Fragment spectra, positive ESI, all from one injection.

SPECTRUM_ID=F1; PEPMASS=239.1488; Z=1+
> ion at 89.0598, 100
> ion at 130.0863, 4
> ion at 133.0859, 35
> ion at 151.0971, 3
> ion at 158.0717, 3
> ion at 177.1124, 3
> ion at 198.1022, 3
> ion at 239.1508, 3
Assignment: Likely pentaethylene glycol, OCCOCCOCCOCCOCCO (C10H22O6, [M+H]+). Class: Organooxygen compounds. Observed at 702 s.
Ranked candidates for C10H22O6 [M+H]+: pentaethylene glycol, OCCOCCOCCOCCOCCO (88%); not listed (12%)
Annotated peaks: 89.0598 = C4H9O2+ from *CCOCCO; 133.0859 = C6H13O3+ from *CCOCCOCCO; 239.1508 = C10H23O6+ precursor

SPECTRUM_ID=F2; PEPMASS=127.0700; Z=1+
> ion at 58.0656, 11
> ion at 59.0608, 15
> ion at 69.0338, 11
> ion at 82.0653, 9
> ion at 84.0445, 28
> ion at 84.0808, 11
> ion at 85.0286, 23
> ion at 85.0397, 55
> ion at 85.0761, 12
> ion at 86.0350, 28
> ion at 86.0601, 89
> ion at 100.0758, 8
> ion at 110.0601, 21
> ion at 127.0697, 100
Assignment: Not annotated. Observed at 703 s.

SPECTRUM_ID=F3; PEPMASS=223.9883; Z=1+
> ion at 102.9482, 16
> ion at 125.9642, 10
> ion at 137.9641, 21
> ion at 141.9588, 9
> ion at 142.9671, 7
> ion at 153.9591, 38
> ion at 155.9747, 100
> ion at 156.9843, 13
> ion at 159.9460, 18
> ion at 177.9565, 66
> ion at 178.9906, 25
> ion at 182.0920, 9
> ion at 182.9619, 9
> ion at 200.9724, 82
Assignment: Likely inorganic or metal-containing ion. Observed at 703 s.

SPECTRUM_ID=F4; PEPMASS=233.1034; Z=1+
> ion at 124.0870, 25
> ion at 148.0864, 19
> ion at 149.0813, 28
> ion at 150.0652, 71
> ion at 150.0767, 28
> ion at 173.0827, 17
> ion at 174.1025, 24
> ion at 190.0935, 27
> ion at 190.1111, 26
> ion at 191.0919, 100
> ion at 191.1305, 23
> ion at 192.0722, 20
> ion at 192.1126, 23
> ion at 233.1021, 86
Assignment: Ion formula probably C11H13N4O2+. Observed at 704 s.
Annotated peaks: 124.0870 = C6H10N3+; 148.0864 = C8H10N3+ loss of C3H3NO2; 149.0813 = C7H9N4+ loss of C4H4O2; 150.0652 = C7H8N3O+ loss of C4H5NO; 173.0827 = C9H9N4+ loss of C2H4O2; 174.1025 = C10H12N3+ loss of CHNO2; 191.0919 = C9H11N4O+ loss of C2H2O; 233.1021 = C11H13N4O2+ precursor

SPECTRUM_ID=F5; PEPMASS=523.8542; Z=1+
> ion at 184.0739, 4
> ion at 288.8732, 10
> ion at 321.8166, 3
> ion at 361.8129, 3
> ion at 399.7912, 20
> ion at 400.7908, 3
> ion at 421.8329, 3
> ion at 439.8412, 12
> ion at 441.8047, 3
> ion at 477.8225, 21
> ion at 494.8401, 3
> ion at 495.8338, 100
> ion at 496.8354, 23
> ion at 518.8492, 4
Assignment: Likely inorganic or metal-containing ion. Observed at 705 s.

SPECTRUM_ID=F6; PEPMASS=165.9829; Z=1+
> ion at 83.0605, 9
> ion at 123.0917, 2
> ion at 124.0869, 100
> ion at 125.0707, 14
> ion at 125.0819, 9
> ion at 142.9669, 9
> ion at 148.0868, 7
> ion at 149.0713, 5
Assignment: No annotation. Observed at 705 s.

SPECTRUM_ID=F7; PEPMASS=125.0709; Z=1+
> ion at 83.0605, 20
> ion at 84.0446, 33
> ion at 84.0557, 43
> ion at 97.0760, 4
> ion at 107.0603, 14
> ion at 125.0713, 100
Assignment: Ion formula C6H9N2O+; adduct and structure open. Class: Diazines. Observed at 706 s.
Annotated peaks: 83.0605 = C4H7N2+ loss of C2H2O; 84.0446 = C4H6NO+ loss of C2H3N; 97.0760 = C5H9N2+ loss of CO; 107.0603 = C6H7N2+ loss of H2O; 125.0713 = C6H9N2O+ precursor

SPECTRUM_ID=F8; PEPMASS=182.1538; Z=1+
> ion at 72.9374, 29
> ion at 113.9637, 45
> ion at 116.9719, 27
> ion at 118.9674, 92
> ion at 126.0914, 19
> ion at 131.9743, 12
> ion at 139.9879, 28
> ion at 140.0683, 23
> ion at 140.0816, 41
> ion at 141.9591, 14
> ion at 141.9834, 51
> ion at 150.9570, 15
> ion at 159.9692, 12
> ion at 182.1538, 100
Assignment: Ion formula probably C11H20NO+. The call may need more than this one scan. Some main peaks are unassigned, so the spectrum may be mixed. Observed at 706 s.

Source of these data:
Organism: Mus musculus
MS platform: Q Exactive
Strain: C57BL/6N
Treatment: control (no sleep deprivation)
Health: healthy
Extract: methanol-water (4:1)
Method: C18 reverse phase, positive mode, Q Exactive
Material: serum
Title: ONR Primary - plasma
Repository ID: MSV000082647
